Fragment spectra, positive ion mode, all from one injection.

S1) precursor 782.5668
81.0741,60
146.9843,107 <C4H4O4P+>
149.0144,46
155.1376,41
184.0747,1000
185.0770,107
214.1160,41
275.2058,45
388.7515,44
449.3136,41
505.2773,41
551.3636,42
577.5209,64
598.4977,48
599.5148,110
650.4716,53
723.4928,67 <C39H73NaO8P+ (C3H9N lost)>
782.5661,84 <precursor>
Annotation: Tentative composition C42H82NNaO8P+. Class: Glycerophospholipids. Estimated probability 0.68. Elutes at 9.5 min.

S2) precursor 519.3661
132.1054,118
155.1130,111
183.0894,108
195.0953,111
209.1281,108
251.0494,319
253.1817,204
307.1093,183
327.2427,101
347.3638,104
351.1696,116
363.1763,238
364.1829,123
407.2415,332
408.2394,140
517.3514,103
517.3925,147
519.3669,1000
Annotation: No confident match or formula. Elutes at 10.4 min.

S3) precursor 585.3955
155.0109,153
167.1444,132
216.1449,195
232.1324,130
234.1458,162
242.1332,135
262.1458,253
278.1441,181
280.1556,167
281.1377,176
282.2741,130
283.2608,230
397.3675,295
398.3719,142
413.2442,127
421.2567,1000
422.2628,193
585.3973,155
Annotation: Fragments with one fitting formula: 167.1444 C11H19O+. Elutes at 8.8 min.

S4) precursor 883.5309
225.1270,144
265.0068,126
281.9810,132
283.0188,202 <C6H13NaO9P+>
305.9793,237
306.9799,227
319.0951,148
415.1873,320
420.9304,126
464.2980,132
472.2410,140
528.3047,237
530.3167,128
617.3523,146
638.3079,221
676.3563,200
750.4191,179
883.5290,1000 <precursor>
Annotation: A weak lead: PI 36:3, C45H81O13P, [M+Na]+. Estimated probability 0.58. Elutes at 9.5 min.

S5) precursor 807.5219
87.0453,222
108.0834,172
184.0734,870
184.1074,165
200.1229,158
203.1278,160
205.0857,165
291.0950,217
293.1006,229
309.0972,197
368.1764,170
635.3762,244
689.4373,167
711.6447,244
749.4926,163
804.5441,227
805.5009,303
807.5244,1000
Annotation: Fragments with one fitting formula: 87.0453 C4H7O2+. Elutes at 10.6 min.

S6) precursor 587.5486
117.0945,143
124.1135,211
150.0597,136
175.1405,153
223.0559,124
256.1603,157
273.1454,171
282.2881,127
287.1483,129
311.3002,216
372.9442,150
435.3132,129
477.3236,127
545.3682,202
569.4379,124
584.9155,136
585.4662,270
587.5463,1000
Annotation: Tentative composition C36H72N2NaO2+. This ion alone may not settle the call. Some main peaks are unassigned, so the spectrum may be mixed. Elutes at 10.9 min.

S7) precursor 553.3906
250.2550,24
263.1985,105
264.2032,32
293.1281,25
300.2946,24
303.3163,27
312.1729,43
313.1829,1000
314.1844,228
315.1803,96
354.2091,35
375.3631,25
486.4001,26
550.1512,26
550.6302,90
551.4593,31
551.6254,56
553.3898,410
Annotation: Tentative composition C30H58NaO5S+. Estimated probability 0.67. Elutes at 10.9 min.
Structure candidates for C30H58O5S [M+Na]+, most likely first: 35% Didodecyl 3,3'-sulphinylbispropionate, CCCCCCCCCCCCOC(=O)CC[S+]([O-])CCC(=O)OCCCCCCCCCCCC | 65% other

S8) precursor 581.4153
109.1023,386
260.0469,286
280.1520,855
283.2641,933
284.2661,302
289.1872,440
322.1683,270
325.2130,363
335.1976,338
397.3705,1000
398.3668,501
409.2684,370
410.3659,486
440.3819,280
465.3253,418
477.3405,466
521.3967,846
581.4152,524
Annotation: Mass differences fit C2H4O2 to 521.3967. Fragments with one fitting formula: 109.1023 C8H13+. Elutes at 8.8 min.

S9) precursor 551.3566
135.0808,114 <C9H11O+>
185.0813,540 <C9H13O4+>
206.1282,111
216.0623,127
251.0960,121
252.2697,181
264.2698,843
278.2829,191
282.2828,166
327.1039,119 <C13H20NaO8+>
379.2075,122 <C19H32NaO6+>
380.3852,130
411.3813,381 <C26H51O3+>
412.3891,332
439.2333,318 <C21H36NaO8+>
491.3309,197 <C27H48NaO6+ (C2H4O2 lost)>
492.3356,132
551.3561,1000 <precursor>
Annotation: Tentative composition C29H52NaO8+. This scan alone may not settle the call. Estimated probability 0.72. Elutes at 9.3 min.

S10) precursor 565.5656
96.0879,104
110.1098,98
111.0777,98
117.9435,98
165.0538,169
211.0570,123
281.2958,283 <C18H37N2+>
282.2803,932 <C18H36NO+>
283.2847,396
299.3068,282 <C18H39N2O+>
307.1361,103
309.3305,254
310.3118,1000 <C20H40NO+>
311.3099,228
313.3227,103 <C19H41N2O+>
327.3344,286 <C20H43N2O+>
425.3994,104
549.3350,114
Annotation: Tentative composition C36H73N2O2+. Estimated probability 0.58. Elutes at 10.2 min.
Structure candidates for C36H72N2O2 [M+H]+, most likely first: 38% N-[2-(hexadecanoylamino)ethyl]octadecanamide, CCCCCCCCCCCCCCCCCC(=O)NCCNC(=O)CCCCCCCCCCCCCCC | 3% N-[4-(hexadecanoylamino)butyl]hexadecanamide, CCCCCCCCCCCCCCCC(=O)NCCCCNC(=O)CCCCCCCCCCCCCCC | 59% other

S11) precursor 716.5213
130.0730,161
184.0769,264 <C12H10NO+>
252.2713,171
263.2380,159 <C18H31O+>
264.2708,1000 <C18H34N+>
265.0706,232
265.2717,232
282.2810,222 <C18H36NO+>
518.4916,500 <C34H64NO2+>
519.4979,258
536.5002,171
537.5222,209 <C35H69O3+>
575.4974,339
576.5116,177 <C33H71NO4P+>
602.3855,189 <C31H57NO8P+>
699.5921,167
714.4952,195
716.5149,268 <precursor>
Annotation: Tentative composition C39H75NO8P+. Class: Glycerophospholipids. Estimated probability 0.75. Elutes at 10.6 min.

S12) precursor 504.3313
107.0490,69 <C7H7O+>
163.1128,126 <C11H15O+>
163.1354,66
179.1088,82
190.1239,158 <C12H16NO+>
191.1283,84 <C9H19O4+>
197.0851,73
206.1119,74
208.1328,161 <C12H18NO2+>
216.1030,115 <C13H14NO2+>
236.1303,367
254.1400,102 <C13H20NO4+>
332.1831,201 <C17H27NNaO4+>
389.2521,95
392.2071,163 <C19H31NNaO6+>
444.3084,330 <C25H43NNaO4+ (C2H4O2 lost)>
445.3129,127
504.3310,1000 <precursor>
Annotation: Tentative composition C27H47NNaO6+. Estimated probability 0.61. Elutes at 8.8 min.

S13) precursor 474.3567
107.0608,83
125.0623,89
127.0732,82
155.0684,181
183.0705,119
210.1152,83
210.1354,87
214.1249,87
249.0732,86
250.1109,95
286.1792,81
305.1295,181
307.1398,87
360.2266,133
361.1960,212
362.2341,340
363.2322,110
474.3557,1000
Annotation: Tentative composition C29H48NO4+. This scan alone may not settle the call. Elutes at 9.8 min.

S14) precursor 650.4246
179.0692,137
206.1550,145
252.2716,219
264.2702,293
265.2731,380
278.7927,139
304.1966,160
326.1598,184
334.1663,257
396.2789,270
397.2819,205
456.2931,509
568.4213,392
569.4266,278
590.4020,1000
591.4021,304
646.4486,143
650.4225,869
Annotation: Mass differences fit C2H4O2 to 590.4020. Elutes at 9.3 min.

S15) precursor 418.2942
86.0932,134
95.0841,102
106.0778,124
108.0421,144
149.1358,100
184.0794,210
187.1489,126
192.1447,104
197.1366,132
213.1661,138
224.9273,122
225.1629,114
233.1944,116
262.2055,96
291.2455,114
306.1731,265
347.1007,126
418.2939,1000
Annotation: No confident match or formula. Elutes at 8.8 min.

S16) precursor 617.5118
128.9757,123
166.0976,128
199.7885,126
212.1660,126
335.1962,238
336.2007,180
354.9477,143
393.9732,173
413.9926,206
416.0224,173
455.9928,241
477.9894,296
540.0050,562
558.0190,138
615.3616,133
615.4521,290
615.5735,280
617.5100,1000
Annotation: Unassigned. Elutes at 9.6 min.

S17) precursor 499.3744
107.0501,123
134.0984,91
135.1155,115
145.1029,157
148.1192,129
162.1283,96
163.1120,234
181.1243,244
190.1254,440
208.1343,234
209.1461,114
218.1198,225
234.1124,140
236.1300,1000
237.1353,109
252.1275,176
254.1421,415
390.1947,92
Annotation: Fragments with one fitting formula: 162.1283 C11H16N+, 107.0501 C7H7O+. Elutes at 8.8 min.

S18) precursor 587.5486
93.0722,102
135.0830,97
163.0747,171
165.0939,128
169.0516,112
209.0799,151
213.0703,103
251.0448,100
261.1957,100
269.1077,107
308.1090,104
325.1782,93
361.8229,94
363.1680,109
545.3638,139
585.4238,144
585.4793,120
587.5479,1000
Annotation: The ion is C36H72N2NaO2+. This ion alone may not settle the call. Elutes at 10.4 min.

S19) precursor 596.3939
87.0437,160 <C4H7O2+>
98.9866,177
155.0102,220 <C3H8O5P+>
184.0892,152
235.1779,157
251.1470,160 <C11H23O6+>
255.0799,162
267.2771,185
289.1461,272
310.3129,213 <C20H40NO+>
311.1656,492 <C20H23O3+>
311.3152,275
335.1398,170
359.2037,162
411.3809,1000 <C26H51O3+>
412.3883,455
424.3821,260
515.4763,185
Annotation: A weak lead: PS O-23:0, C29H58NO9P, [M+H]+. This scan alone may not settle the call. Estimated probability 0.67. Elutes at 9.2 min.

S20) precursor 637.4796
223.1453,334 <C12H19N2O2+>
251.1395,242 <C13H19N2O3+>
269.1510,582 <C13H21N2O4+>
289.1942,331 <C22H25+>
311.1619,268
317.1858,467 <C18H25N2O3+>
335.1976,313 <C18H27N2O4+>
353.2097,517 <C18H29N2O5+>
363.2642,678 <C21H35N2O3+>
364.2652,389
381.2749,1000 <C21H37N2O4+>
423.2851,616 <C23H39N2O5+>
441.2970,401 <C23H41N2O6+>
465.3322,364 <C26H45N2O5+>
477.3191,556 <C28H45O6+>
553.4171,317 <C31H57N2O6+ (C5H8O lost)>
577.4628,237
637.4779,318 <precursor>
Annotation: Tentative composition C36H65N2O7+. This ion alone may not settle the call. Estimated probability 0.62. Elutes at 9.7 min.

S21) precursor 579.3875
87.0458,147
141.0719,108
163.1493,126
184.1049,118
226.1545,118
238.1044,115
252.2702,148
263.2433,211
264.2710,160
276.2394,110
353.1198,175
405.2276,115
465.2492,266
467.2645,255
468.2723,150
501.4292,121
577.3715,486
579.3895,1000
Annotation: Fragments with one fitting formula: 163.1493 C12H19+. Elutes at 9.5 min.

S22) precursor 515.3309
81.0689,64 <C6H9+>
105.0344,149 <C7H5O+>
117.0666,64
147.1182,95 <C11H15+>
197.0372,213
253.1090,78
265.1743,65
271.1093,81 <C13H20O4P+>
291.0783,263 <C15H16O4P+>
292.0861,98
347.1417,437 <C19H24O4P+>
348.1512,102
395.3407,63
402.2417,75
403.2039,1000 <C23H32O4P+>
404.2072,490
459.2685,272 <C27H40O4P+ (C4H8 lost)>
460.2634,63
Annotation: Ion C31H48O4P+, likely [M+H]+ of C31H47O4P; structure open. Estimated probability 0.82. Elutes at 9.5 min.
Structure candidates for C31H47O4P [M+H]+, most likely first: 6% CC(=O)CP(=O)(Oc1ccc(C(C)(C)C)cc1C(C)(C)C)Oc1ccc(C(C)(C)C)cc1C(C)(C)C (in silico) | 6% CC(C)(C)c1cc2c(c(C(C)(C)C)c1)OP(=O)(O)Oc1c(cc(C(C)(C)C)cc1C(C)(C)C)CCC2 | 88% other

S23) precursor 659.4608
121.1013,64 <C9H13+>
269.1503,71
333.1414,50
334.1247,74
353.2091,60
357.2444,51 <C23H33O3+>
381.2794,41 <C24H38NaO2+>
417.2766,54 <C24H37N2O4+>
465.3328,73
487.3146,50 <C26H44N2NaO5+>
547.3349,149 <C28H48N2NaO7+>
548.3411,82
577.4581,92
578.4563,64
599.4421,255
600.4433,68
601.4395,42 <C35H62NaO6+ (CH2N2O lost)>
659.4626,1000 <precursor>
Annotation: Ion C36H64N2NaO7+, likely [M+Na]+ of C36H64N2O7; structure open. This scan alone may not settle the call. Estimated probability 0.83. Elutes at 9.7 min.

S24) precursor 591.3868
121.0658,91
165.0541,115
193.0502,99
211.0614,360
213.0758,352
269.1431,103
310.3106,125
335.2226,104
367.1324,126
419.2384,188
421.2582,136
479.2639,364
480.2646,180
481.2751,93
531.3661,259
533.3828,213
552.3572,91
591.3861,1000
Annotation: Mass differences fit C2H4O2 to 531.3661. Fragments with one fitting formula: 121.0658 C8H9O+. Elutes at 10.2 min.

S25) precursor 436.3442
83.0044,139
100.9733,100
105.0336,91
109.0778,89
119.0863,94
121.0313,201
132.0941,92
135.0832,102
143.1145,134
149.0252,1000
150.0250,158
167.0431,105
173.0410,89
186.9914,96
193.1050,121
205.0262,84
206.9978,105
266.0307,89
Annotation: The ion is C26H46NO4+. This scan alone may not settle the call. Some main peaks are unassigned, so the spectrum may be mixed. Elutes at 9.8 min.

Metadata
Study organism: Homo sapiens
Instrument: maXis
Preparation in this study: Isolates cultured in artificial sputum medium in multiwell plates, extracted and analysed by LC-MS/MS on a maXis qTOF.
Medium: artificial sputum medium
Material: culture
Data set: CF Strains ASM Media
Keywords: Cystic Fibrosis, isolates, pathogen
Repository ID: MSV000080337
